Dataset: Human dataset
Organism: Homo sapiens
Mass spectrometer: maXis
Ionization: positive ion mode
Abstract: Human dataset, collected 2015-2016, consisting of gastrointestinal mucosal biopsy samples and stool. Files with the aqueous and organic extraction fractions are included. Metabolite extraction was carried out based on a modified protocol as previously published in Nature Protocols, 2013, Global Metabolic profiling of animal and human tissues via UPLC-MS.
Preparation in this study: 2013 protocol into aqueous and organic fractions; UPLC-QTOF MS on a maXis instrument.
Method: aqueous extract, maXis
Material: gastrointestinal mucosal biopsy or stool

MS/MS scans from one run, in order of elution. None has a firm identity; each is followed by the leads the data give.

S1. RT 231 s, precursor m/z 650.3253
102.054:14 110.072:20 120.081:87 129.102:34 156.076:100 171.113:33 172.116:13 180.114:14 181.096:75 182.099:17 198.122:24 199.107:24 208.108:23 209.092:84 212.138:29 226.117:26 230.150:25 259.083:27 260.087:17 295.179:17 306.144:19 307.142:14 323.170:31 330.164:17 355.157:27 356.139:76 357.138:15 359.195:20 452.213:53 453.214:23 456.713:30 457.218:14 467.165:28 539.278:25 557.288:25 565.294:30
Low-mass fragments fit 120.081 C8H10N+, 102.054 C4H8NO2+. Commonly read as 120.081 (phenylalanine immonium), though other structures fit. Formula: undetermined. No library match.

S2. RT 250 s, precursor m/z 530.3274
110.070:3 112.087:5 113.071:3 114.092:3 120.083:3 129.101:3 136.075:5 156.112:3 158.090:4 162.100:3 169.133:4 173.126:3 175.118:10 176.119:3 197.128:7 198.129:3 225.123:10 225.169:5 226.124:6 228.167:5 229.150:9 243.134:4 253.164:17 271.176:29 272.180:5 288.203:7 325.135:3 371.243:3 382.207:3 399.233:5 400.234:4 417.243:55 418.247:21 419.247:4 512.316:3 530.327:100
C23H44N7O7+; most likely C23H43N7O7 as [M+H]+. No structure assigned. Confidence 0.89.
Peak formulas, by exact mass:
m/z 110.070 C5H8N3+
m/z 112.087 C5H10N3+
m/z 113.071 C5H9N2O+
m/z 114.092 C6H12NO+
m/z 136.075 C8H10NO+
m/z 156.112 C7H14N3O+
m/z 169.133 C9H17N2O+
m/z 175.118 C6H15N4O2+
m/z 197.128 C10H17N2O2+
m/z 225.123 C11H17N2O3+
m/z 225.169 C11H21N4O+
m/z 271.176 C12H23N4O3+
m/z 288.203 C12H26N5O3+
m/z 399.233 C17H31N6O5+
m/z 417.243 C17H33N6O6+
m/z 512.316 C23H42N7O6+ loss of H2O
m/z 530.327 C23H44N7O7+ (precursor)

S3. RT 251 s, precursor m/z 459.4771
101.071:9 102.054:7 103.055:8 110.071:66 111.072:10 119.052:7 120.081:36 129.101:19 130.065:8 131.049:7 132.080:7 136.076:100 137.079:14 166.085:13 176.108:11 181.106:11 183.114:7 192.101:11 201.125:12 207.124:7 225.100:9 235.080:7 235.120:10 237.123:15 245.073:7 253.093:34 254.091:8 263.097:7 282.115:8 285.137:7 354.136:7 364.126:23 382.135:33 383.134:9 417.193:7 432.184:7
Low-mass fragments fit 130.065 C9H8N+, 120.081 C8H10N+, 103.055 C8H7+, 102.054 C4H8NO2+, 101.071 C4H9N2O+. Commonly read as 120.081 (phenylalanine immonium), though other structures fit. Formula: undetermined. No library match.

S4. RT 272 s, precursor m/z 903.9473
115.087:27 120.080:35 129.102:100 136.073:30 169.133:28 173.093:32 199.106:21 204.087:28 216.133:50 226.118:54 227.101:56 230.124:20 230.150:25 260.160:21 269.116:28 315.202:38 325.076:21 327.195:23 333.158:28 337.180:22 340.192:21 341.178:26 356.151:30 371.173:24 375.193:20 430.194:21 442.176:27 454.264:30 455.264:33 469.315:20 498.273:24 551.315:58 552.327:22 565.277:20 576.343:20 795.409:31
Low-mass fragments fit 120.080 C8H10N+, 115.087 C5H11N2O+. Commonly read as 120.080 (phenylalanine immonium), though other structures fit. Formula: undetermined. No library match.

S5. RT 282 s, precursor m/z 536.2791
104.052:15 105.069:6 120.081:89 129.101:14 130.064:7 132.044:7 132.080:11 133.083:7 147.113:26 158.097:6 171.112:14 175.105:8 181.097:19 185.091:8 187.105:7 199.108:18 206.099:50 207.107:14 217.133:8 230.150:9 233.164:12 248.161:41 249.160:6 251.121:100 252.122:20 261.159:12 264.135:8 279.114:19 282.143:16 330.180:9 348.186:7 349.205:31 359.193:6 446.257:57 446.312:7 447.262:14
Low-mass fragments fit 158.097 C11H12N+, 132.080 C9H10N+, 120.081 C8H10N+. Commonly read as 120.081 (phenylalanine immonium), though other structures fit. Formula: undetermined. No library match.

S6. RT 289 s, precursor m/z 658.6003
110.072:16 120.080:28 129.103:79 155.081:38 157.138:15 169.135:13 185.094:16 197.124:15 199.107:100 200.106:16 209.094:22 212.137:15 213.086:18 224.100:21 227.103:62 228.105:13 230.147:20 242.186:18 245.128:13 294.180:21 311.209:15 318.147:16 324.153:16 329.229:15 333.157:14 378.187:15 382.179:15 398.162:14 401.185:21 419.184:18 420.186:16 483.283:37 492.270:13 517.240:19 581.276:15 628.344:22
Low-mass fragments fit 120.080 C8H10N+. Commonly read as 120.080 (phenylalanine immonium), though other structures fit. Formula: undetermined. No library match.

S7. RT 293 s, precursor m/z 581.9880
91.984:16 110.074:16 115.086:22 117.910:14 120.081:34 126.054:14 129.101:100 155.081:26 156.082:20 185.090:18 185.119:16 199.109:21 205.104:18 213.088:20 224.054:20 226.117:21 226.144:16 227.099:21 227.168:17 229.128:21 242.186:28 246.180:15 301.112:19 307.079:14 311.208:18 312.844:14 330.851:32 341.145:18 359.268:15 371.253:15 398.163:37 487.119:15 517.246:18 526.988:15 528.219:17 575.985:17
Low-mass fragments fit 120.081 C8H10N+, 115.086 C5H11N2O+. Commonly read as 120.081 (phenylalanine immonium), though other structures fit. Formula: undetermined. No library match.

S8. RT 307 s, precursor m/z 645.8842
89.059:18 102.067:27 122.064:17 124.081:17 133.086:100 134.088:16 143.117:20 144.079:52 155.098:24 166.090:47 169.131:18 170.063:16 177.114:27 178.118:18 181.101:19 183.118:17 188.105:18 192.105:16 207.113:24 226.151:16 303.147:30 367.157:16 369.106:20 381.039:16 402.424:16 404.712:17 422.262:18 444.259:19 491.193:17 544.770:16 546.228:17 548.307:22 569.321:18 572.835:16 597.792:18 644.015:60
Low-mass fragments fit 89.059 C4H9O2+. Commonly read as 89.059 (polyethylene glycol unit), though other structures fit. Formula: undetermined. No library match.

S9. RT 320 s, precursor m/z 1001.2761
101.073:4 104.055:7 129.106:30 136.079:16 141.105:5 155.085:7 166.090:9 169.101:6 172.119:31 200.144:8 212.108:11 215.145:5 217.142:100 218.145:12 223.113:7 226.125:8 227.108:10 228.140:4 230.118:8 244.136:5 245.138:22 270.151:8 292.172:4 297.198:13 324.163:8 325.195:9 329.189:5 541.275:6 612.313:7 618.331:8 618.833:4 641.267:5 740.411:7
Low-mass fragments fit 169.101 C13H13+, 155.085 C12H11+. Formula: undetermined. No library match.

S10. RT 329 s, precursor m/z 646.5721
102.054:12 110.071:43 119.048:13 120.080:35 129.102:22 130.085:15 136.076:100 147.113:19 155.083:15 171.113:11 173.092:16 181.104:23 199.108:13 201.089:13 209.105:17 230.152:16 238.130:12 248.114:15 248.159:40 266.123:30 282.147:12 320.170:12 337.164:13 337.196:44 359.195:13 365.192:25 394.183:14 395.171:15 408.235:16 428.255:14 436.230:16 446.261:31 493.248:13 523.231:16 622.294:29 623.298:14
Low-mass fragments fit 136.076 C8H10NO+, 120.080 C8H10N+, 102.054 C4H8NO2+. Commonly read as 136.076 (tyrosine immonium), 120.080 (phenylalanine immonium), though other structures fit. Formula: undetermined. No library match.

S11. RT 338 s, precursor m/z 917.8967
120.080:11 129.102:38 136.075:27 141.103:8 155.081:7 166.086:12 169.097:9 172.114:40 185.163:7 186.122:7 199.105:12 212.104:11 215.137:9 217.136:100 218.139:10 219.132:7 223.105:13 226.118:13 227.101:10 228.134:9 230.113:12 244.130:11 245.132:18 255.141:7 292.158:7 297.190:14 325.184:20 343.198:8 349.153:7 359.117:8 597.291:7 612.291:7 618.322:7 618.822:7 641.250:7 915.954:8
Low-mass fragments fit 141.103 C7H13N2O+, 120.080 C8H10N+. Formula: undetermined. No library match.

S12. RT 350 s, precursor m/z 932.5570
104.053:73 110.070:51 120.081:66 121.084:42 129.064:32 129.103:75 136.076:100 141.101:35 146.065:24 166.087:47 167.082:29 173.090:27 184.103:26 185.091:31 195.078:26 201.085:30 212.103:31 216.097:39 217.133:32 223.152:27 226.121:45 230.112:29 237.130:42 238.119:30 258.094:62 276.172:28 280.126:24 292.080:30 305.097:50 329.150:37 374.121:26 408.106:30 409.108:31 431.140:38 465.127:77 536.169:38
Low-mass fragments fit 120.081 C8H10N+. Commonly read as 120.081 (phenylalanine immonium), though other structures fit. Formula: undetermined. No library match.

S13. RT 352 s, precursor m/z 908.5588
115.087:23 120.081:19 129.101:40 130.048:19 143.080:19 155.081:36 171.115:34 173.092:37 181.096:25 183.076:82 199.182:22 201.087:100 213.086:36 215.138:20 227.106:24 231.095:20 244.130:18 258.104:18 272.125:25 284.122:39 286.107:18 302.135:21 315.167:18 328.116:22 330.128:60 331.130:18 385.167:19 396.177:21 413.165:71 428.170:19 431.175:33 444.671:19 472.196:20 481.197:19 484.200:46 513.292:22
Low-mass fragments fit 120.081 C8H10N+, 115.087 C5H11N2O+. Commonly read as 120.081 (phenylalanine immonium), though other structures fit. Formula: undetermined. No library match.

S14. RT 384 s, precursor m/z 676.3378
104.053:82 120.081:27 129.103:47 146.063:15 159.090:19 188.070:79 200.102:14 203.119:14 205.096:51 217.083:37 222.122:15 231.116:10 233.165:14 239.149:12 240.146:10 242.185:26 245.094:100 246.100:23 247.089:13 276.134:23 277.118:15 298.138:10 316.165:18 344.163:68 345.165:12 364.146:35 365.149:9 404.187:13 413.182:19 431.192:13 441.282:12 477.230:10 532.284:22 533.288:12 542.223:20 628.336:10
Mass differences fit CH4S to 628.336. Low-mass fragments fit 120.081 C8H10N+. Commonly read as 120.081 (phenylalanine immonium), though other structures fit. Formula: undetermined. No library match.

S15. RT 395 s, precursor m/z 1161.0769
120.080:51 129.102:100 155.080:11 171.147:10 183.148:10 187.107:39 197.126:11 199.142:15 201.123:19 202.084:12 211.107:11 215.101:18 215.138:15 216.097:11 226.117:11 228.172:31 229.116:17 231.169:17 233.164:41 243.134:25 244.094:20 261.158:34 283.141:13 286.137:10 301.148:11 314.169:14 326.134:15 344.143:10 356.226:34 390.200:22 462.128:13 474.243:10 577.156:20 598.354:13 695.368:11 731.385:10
Low-mass fragments fit 120.080 C8H10N+. Commonly read as 120.080 (phenylalanine immonium), though other structures fit. Formula: undetermined. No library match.

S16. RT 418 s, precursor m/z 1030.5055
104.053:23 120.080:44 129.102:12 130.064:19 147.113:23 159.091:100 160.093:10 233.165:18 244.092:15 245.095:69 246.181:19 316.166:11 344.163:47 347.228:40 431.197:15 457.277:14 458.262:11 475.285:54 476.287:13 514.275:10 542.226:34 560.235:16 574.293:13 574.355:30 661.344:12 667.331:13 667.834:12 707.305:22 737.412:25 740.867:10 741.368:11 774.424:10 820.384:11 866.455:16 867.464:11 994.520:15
Low-mass fragments fit 130.064 C9H8N+, 120.080 C8H10N+. Commonly read as 130.064 (indole methylene), 120.080 (phenylalanine immonium), though other structures fit. Formula: undetermined. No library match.
